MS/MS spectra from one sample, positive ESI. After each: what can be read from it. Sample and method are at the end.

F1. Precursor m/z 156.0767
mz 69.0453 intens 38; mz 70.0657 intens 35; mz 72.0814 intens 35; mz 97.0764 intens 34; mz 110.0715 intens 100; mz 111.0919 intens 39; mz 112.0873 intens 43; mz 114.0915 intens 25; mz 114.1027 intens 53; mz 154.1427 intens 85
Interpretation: Likely formula C6H9N3O2 ([M+H]+, ion C6H10N3O2+). Confidence 0.77. Retention 5.1 min.
Peak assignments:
  m/z 112.0873 C5H10N3+ (loss of CO2)
  m/z 110.0715 C5H8N3+ (loss of CH2O2)
  m/z 97.0764 C5H9N2+ (loss of CHNO2)
  m/z 72.0814 C4H10N+ (loss of C2N2O2)
  m/z 70.0657 C4H8N+ (loss of C2H2N2O2)
  m/z 69.0453 C3H5N2+ (loss of C3H5NO2)
Possible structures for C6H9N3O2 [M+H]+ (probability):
  histidine, NC(Cc1c[nH]cn1)C(=O)O 17%
  something else 83%

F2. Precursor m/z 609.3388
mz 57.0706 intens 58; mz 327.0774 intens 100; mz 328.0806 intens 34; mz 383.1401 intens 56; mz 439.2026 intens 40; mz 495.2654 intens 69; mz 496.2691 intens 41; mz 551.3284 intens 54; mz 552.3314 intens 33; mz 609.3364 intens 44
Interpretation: Reads as siloxane background ion. A better scan would help confirm this. Confidence 0.93. Retention 5.3 min.

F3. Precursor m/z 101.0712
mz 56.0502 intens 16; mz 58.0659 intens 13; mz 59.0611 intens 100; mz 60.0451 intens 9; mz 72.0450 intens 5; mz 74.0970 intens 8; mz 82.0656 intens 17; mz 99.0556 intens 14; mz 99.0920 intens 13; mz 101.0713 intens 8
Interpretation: Likely formula C4H8N2O ([M+H]+, ion C4H9N2O+). Confidence 0.82. Retention 5.1 min.
Peak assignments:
  m/z 101.0713 C4H9N2O+ (precursor)
  m/z 72.0450 C3H6NO+ (loss of CH3N)
  m/z 60.0451 C2H6NO+ (loss of C2H3N)
  m/z 59.0611 C2H7N2+ (loss of C2H2O)
  m/z 58.0659 C3H8N+ (loss of HNCO)
  m/z 56.0502 C3H6N+ (loss of CH3NO)

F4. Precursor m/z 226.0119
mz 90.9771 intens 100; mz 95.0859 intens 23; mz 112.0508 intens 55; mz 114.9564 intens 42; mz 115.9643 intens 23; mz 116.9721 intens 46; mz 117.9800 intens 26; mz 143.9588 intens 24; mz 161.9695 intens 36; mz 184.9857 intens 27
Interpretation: Reads as inorganic or metal-containing ion. A better scan would help confirm this. Confidence 0.78. Retention 5.2 min.

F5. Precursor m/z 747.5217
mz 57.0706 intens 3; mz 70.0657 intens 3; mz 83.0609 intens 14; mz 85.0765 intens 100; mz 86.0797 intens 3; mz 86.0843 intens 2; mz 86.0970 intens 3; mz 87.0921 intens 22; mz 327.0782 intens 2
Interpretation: Fragments with one fitting formula: 87.0921 C4H11N2+, 85.0765 C4H9N2+, 83.0609 C4H7N2+. Retention 5.2 min.

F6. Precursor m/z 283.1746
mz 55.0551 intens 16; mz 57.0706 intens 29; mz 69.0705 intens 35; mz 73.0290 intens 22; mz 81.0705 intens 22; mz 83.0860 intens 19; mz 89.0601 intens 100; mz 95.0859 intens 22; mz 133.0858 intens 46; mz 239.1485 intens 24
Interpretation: [M+H]+ of C12H26O7; probably Hexaethylene glycol, OCCOCCOCCOCCOCCOCCO or a near isomer. Confidence 0.89. Retention 5.1 min.
Peak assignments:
  m/z 239.1485 C10H23O6+ (loss of C2H4O)
  m/z 133.0858 C6H13O3+
  m/z 95.0859 C7H11+
  m/z 89.0601 C4H9O2+
  m/z 83.0860 C6H11+
  m/z 81.0705 C6H9+
  m/z 73.0290 C3H5O2+
  m/z 69.0705 C5H9+
  m/z 57.0706 C4H9+
  m/z 55.0551 C4H7+
Possible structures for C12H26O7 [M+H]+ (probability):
  Hexaethylene glycol, OCCOCCOCCOCCOCCOCCO 45%
  something else 55%

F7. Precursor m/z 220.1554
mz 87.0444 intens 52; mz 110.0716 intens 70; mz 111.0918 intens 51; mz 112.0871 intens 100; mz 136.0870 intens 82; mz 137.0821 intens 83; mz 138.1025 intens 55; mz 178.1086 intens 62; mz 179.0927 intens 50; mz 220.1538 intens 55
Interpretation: Ranked ion formulas (unconfirmed): C11H18N5+ (86% of fragment height). Assuming C11H18N5+: peaks explained: 178.1086 C8H12N5+, 138.1025 C7H12N3+, 137.0821 C6H9N4+, 136.0870 C7H10N3+, 112.0871 C5H10N3+, 111.0918 C6H11N2+, 110.0716 C5H8N3+. Mass differences fit C3H6 to 178.1086. Retention 4.8 min.

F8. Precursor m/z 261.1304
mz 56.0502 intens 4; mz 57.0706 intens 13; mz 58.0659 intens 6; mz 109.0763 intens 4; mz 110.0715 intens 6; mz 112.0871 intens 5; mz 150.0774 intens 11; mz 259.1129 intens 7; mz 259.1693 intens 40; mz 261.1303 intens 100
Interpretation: Ion formula probably C10H22NaO6+. Another ion of the same compound would help confirm this. Retention 4.9 min.

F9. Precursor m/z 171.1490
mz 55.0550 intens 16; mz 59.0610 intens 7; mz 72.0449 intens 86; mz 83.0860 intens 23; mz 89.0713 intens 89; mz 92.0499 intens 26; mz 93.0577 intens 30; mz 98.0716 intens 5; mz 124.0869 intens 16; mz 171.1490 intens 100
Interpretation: Likely formula C9H18N2O ([M+H]+, ion C9H19N2O+). Confidence 0.88. Retention 5.1 min.
Peak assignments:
  m/z 93.0577 C6H7N+•
  m/z 92.0499 C6H6N+ (loss of C3H13NO)
  m/z 89.0713 C3H9N2O+ (loss of C6H10)
  m/z 83.0860 C6H11+ (loss of C3H8N2O)
  m/z 72.0449 C3H6NO+ (loss of C6H13N)
  m/z 59.0610 C2H7N2+
  m/z 55.0550 C4H7+
Possible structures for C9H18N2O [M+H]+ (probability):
  3-Cyclohexyl-1,1-dimethylurea, CN(C)C(=O)NC1CCCCC1 35%
  something else 65%

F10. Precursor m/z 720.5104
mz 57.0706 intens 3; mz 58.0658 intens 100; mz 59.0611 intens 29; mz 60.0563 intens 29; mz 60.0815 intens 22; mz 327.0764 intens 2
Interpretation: Fragments with one fitting formula: 60.0815 C3H10N+, 59.0611 C2H7N2+, 58.0658 C3H8N+. Retention 5.1 min.

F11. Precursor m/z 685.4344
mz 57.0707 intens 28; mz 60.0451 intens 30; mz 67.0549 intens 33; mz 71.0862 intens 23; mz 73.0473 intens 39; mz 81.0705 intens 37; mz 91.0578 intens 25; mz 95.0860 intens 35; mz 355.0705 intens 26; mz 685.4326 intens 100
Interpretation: Reads as siloxane background ion. A better scan would help confirm this. Confidence 0.93. Retention 4.9 min.

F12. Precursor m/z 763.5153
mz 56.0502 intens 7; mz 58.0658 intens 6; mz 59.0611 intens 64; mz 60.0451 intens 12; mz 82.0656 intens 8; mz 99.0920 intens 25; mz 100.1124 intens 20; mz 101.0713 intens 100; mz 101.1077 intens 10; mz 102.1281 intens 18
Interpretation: Fragments with one fitting formula: 102.1281 C6H16N+, 101.1077 C5H13N2+, 101.0713 C4H9N2O+, 100.1124 C6H14N+, 99.0920 C5H11N2+, 82.0656 C5H8N+, 60.0451 C2H6NO+, 59.0611 C2H7N2+, 58.0658 C3H8N+, 56.0502 C3H6N+. Retention 5.1 min.

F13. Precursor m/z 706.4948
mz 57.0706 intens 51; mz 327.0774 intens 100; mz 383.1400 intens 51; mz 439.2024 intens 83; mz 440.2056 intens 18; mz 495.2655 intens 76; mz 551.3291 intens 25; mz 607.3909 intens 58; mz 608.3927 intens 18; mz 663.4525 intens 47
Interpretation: Fragments with one fitting formula: 57.0706 C4H9+. Retention 5.3 min.

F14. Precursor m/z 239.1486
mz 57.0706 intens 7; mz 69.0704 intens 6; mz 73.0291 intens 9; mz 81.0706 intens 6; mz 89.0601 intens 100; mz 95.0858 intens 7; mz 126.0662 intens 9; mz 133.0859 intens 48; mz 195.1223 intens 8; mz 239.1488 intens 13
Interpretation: [M+H]+ of C10H22O6, probably pentaethylene glycol, OCCOCCOCCOCCOCCO. Likely class: Organooxygen compounds. Confidence 0.84. Retention 5.3 min.
Peak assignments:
  m/z 239.1488 C10H23O6+ (precursor)
  m/z 195.1223 C8H19O5+ (loss of C2H4O)
  m/z 133.0859 C6H13O3+ (piece *CCOCCOCCO)
  m/z 95.0858 C7H11+
  m/z 89.0601 C4H9O2+ (piece *CCOCCO)
  m/z 81.0706 C6H9+
  m/z 73.0291 C3H5O2+
  m/z 69.0704 C5H9+
  m/z 57.0706 C4H9+
Possible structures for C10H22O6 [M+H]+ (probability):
  pentaethylene glycol, OCCOCCOCCOCCOCCO 84%
  something else 16%

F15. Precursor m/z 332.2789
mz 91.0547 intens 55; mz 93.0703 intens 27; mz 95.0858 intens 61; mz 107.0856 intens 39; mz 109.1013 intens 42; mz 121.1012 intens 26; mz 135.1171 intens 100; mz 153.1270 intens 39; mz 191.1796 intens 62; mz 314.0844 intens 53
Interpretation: Likely formula C18H34O4 ([M+NH4]+, ion C18H38NO4+). Confidence 0.84. Retention 5.2 min.
Peak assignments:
  m/z 153.1270 C10H17O+
  m/z 135.1171 C10H15+
  m/z 121.1012 C9H13+
  m/z 109.1013 C8H13+
  m/z 107.0856 C8H11+
  m/z 95.0858 C7H11+
  m/z 93.0703 C7H9+
  m/z 91.0547 C7H7+
Possible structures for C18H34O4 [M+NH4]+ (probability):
  CC(C)CC(C)(C#CC(C)(CC(C)C)OCCO)OCCO 23%
  something else 77%

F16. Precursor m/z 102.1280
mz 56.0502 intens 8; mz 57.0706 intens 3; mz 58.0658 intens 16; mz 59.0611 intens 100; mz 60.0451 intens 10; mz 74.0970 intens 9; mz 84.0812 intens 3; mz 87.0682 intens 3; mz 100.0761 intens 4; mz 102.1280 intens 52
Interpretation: Ion formula C6H16N+; adduct and structure open. A better scan would help confirm this. Much of the strong signal is not assigned to this ion. Retention 4.9 min.

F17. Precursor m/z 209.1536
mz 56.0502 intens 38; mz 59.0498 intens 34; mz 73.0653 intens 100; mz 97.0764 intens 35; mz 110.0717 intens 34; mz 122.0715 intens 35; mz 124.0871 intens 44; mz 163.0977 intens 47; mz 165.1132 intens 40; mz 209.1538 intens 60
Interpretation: Fragments with one fitting formula: 73.0653 C4H9O+, 59.0498 C3H7O+. Retention 5.4 min.

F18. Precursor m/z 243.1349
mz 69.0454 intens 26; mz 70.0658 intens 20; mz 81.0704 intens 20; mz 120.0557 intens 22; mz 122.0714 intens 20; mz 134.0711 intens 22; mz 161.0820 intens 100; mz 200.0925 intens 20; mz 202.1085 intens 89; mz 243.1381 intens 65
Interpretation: Ranked ion formulas (unconfirmed): C12H15N6+ (87% of fragment height). Fragments with one fitting formula: 134.0711 C7H8N3+, 122.0714 C6H8N3+, 120.0557 C6H6N3+, 81.0704 C6H9+, 70.0658 C4H8N+, 69.0454 C3H5N2+. Possible markers: 70.0658 (proline immonium). Retention 5.2 min.

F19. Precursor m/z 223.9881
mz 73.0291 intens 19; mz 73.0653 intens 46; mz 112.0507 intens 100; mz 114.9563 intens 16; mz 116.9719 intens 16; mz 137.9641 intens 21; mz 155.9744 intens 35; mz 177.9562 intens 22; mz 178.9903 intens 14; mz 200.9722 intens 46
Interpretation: Reads as inorganic or metal-containing ion. A better scan would help confirm this. Confidence 0.78. Retention 4.8 min.

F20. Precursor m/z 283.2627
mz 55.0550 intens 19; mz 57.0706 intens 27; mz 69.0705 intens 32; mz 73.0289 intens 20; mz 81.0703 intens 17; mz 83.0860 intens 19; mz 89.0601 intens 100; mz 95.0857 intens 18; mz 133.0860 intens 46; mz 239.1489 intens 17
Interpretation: Likely formula C18H34O2 ([M+H]+, ion C18H35O2+). Confidence 0.88. Retention 5.0 min.
Peak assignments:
  m/z 95.0857 C7H11+
  m/z 83.0860 C6H11+
  m/z 81.0703 C6H9+
  m/z 73.0289 C3H5O2+
  m/z 69.0705 C5H9+
  m/z 57.0706 C4H9+
  m/z 55.0550 C4H7+

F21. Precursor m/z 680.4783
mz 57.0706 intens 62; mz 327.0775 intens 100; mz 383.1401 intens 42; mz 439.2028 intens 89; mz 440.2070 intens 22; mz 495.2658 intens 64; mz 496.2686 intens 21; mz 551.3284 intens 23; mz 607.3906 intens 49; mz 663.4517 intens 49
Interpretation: [M+NH4]+ of C42H63O4P, probably Tris(2,4-di-tert-butylphenyl)phosphate, CC(C)(C)c1ccc(OP(=O)(Oc2ccc(C(C)(C)C)cc2C(C)(C)C)Oc2ccc(C(C)(C)C)cc2C(C)(C)C)c(C(C)(C)C)c1. Likely class: Organic phosphoric acids and derivatives. Confidence 0.70. Retention 4.9 min.
Peak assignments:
  m/z 607.3906 C38H56O4P+ (loss of C4H11N)
  m/z 551.3284 C34H48O4P+
  m/z 495.2658 C30H40O4P+
  m/z 439.2028 C26H32O4P+
  m/z 383.1401 C22H24O4P+
  m/z 327.0775 C18H16O4P+
  m/z 57.0706 C4H9+ (piece *C(C)(C)C)
Possible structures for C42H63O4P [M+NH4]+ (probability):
  Tris(2,4-di-tert-butylphenyl)phosphate, CC(C)(C)c1ccc(OP(=O)(Oc2ccc(C(C)(C)C)cc2C(C)(C)C)Oc2ccc(C(C)(C)C)cc2C(C)(C)C)c(C(C)(C)C)c1 70%
  something else 30%

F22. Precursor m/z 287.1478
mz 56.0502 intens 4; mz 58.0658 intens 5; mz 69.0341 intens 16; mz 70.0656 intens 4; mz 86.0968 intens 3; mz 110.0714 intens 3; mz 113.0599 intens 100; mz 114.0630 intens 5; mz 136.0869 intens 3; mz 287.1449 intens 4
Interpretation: [M+H]+ of C14H22O6; best candidate, uncertain: C=C(C)C(=O)OCCOCCOCCOC(=O)C(=C)C. A better scan would help confirm this. Confidence 0.53. Retention 4.9 min.
Peak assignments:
  m/z 113.0599 C6H9O2+
  m/z 69.0341 C4H5O+
Possible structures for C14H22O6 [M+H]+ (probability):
  C=C(C)C(=O)OCCOCCOCCOC(=O)C(=C)C 53%
  something else 47%

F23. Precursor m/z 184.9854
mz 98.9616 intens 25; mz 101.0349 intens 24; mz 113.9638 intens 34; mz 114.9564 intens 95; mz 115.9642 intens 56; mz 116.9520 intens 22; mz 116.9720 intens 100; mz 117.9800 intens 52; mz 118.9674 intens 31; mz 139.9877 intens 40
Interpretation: Reads as inorganic or metal-containing ion. Confidence 0.80. Retention 4.8 min.

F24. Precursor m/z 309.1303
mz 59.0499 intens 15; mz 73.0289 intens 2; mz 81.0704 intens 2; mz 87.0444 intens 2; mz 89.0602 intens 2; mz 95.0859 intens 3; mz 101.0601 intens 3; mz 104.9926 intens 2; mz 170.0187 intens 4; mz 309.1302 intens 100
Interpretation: Ion formula probably C14H22NaO6+. Confidence 0.59. Retention 5.0 min.
Peak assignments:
  m/z 309.1302 C14H22NaO6+ (precursor)
  m/z 101.0601 C5H9O2+
  m/z 95.0859 C7H11+
  m/z 89.0602 C4H9O2+
  m/z 87.0444 C4H7O2+
  m/z 81.0704 C6H9+
  m/z 73.0289 C3H5O2+
  m/z 59.0499 C3H7O+

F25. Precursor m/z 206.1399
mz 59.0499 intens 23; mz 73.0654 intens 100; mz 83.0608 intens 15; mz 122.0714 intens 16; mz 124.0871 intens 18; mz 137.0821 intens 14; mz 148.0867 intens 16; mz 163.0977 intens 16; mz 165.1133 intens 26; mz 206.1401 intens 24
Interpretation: Ion formula C10H16N5+; adduct and structure open. A better scan would help confirm this. Confidence 0.91. Retention 5.2 min.
Peak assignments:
  m/z 206.1401 C10H16N5+ (precursor)
  m/z 165.1133 C8H13N4+ (loss of C2H3N)
  m/z 163.0977 C8H11N4+ (loss of C2H5N)
  m/z 148.0867 C8H10N3+ (loss of C2H6N2)
  m/z 137.0821 C6H9N4+ (loss of C4H7N)
  m/z 124.0871 C6H10N3+ (loss of C4H6N2)
  m/z 122.0714 C6H8N3+ (loss of C4H8N2)
  m/z 83.0608 C4H7N2+

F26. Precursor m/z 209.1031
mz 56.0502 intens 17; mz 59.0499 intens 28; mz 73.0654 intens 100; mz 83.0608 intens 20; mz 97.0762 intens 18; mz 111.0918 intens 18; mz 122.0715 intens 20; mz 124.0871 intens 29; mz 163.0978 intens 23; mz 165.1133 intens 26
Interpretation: Ion formula C9H13N4O2+; adduct and structure open. A better scan would help confirm this. Confidence 0.97. Retention 5.2 min.
Peak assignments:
  m/z 165.1133 C8H13N4+ (loss of CO2)
  m/z 163.0978 C8H11N4+ (loss of CH2O2)
  m/z 124.0871 C6H10N3+ (loss of C3H3NO2)
  m/z 122.0715 C6H8N3+ (loss of C3H5NO2)
  m/z 111.0918 C6H11N2+ (loss of C3H2N2O2)
  m/z 97.0762 C5H9N2+
  m/z 83.0608 C4H7N2+
  m/z 73.0654 C4H9O+
  m/z 59.0499 C3H7O+
  m/z 56.0502 C3H6N+
Possible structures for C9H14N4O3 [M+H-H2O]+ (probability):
  Carnosine, NCCC(=O)NC(Cc1cnc[nH]1)C(=O)O 20%
  something else 80%

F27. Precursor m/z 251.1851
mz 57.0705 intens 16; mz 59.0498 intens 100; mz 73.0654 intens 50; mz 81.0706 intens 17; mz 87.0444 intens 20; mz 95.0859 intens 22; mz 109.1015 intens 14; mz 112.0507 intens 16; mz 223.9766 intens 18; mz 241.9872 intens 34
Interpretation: Ion formula probably C12H27O5+. Confidence 0.83. Retention 4.9 min.
Peak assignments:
  m/z 109.1015 C8H13+
  m/z 95.0859 C7H11+
  m/z 87.0444 C4H7O2+
  m/z 81.0706 C6H9+
  m/z 73.0654 C4H9O+
  m/z 59.0498 C3H7O+
  m/z 57.0705 C4H9+
Possible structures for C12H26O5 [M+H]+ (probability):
  Tetrapropylene glycol, CC(O)COC(C)COC(C)COC(C)CO 20%
  CC(O)COC(C)COCC(C)OCC(C)O 13%
  something else 67%

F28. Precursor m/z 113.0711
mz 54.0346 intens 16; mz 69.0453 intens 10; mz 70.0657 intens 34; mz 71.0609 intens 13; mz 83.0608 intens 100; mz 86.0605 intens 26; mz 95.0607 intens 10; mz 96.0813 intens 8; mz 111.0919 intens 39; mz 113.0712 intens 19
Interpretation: Likely formula C5H8N2O ([M+H]+, ion C5H9N2O+). Confidence 0.73. Retention 5.4 min.
Peak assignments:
  m/z 113.0712 C5H9N2O+ (precursor)
  m/z 95.0607 C5H7N2+ (loss of H2O)
  m/z 86.0605 C4H8NO+ (loss of HCN)
  m/z 83.0608 C4H7N2+ (loss of CH2O)
  m/z 71.0609 C3H7N2+ (loss of C2H2O)
  m/z 70.0657 C4H8N+ (loss of HNCO)
  m/z 69.0453 C3H5N2+ (loss of C2H4O)
  m/z 54.0346 C3H4N+ (loss of C2H5NO)
Possible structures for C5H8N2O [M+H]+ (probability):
  2H-pyrimidin-1-ylmethanol, OCN1C=CC=NC1 5%
  3-(2-oxoethylamino)propanenitrile, N#CCCNCC=O 5%
  something else 90%

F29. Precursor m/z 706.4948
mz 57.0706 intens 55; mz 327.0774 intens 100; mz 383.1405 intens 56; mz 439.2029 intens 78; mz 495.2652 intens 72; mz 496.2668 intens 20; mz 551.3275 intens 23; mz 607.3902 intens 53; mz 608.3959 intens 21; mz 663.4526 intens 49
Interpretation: Fragments with one fitting formula: 57.0706 C4H9+. Retention 4.9 min.

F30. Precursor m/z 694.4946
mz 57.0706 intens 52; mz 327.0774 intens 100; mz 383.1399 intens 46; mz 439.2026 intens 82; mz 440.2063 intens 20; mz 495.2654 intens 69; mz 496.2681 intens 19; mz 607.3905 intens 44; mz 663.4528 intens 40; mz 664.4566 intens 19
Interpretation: Ranked ion formulas (unconfirmed): C36H74NO7P2+ (77% of fragment height). Mass differences fit CH5N to 663.4528. Fragments with one fitting formula: 57.0706 C4H9+. Retention 5.2 min.

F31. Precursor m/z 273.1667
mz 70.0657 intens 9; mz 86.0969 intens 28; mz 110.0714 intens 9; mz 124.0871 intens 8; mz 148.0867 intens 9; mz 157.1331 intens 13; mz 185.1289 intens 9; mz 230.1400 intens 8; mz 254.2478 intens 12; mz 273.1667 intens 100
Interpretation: Fragments with one fitting formula: 148.0867 C8H10N3+, 124.0871 C6H10N3+, 110.0714 C5H8N3+, 70.0657 C4H8N+. Possible markers: 110.0714 (histidine immonium), 70.0657 (proline immonium). Retention 4.9 min.

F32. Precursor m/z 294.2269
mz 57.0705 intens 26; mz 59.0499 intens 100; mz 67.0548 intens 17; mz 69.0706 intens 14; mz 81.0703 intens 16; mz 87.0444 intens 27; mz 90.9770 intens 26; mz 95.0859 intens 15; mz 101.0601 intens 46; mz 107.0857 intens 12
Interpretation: Ion formula probably C14H32NO5+. A better scan would help confirm this. Confidence 0.70. Retention 4.9 min.
Peak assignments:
  m/z 107.0857 C8H11+
  m/z 101.0601 C5H9O2+
  m/z 95.0859 C7H11+
  m/z 87.0444 C4H7O2+
  m/z 81.0703 C6H9+
  m/z 69.0706 C5H9+
  m/z 67.0548 C5H7+
  m/z 59.0499 C3H7O+
  m/z 57.0705 C4H9+

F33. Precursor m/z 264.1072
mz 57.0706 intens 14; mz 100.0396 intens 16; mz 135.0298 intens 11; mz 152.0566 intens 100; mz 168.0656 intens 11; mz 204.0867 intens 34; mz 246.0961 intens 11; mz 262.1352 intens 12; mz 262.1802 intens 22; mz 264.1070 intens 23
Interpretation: Ion formula probably C10H18NO7+. This spectrum alone may not be enough to confirm it. Retention 5.1 min.

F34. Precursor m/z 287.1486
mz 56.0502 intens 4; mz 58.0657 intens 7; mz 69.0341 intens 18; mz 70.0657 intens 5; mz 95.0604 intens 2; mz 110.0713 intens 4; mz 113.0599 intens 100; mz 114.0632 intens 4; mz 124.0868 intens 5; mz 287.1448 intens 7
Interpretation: [M+H]+ of C14H22O6; best candidate, uncertain: C=C(C)C(=O)OCCOCCOCCOC(=O)C(=C)C. Confidence 0.58. Retention 5.2 min.
Peak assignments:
  m/z 113.0599 C6H9O2+
  m/z 69.0341 C4H5O+
Possible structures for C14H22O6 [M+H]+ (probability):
  C=C(C)C(=O)OCCOCCOCCOC(=O)C(=C)C 58%
  something else 42%

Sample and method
Acquired on: Q Exactive
Run type: blank
Method: C8 column, positive mode, Q Exactive
Title: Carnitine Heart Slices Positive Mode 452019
Tags: Positive Polarity, C8 Column, Mice, Carnitine, Heart Slices, LCMS
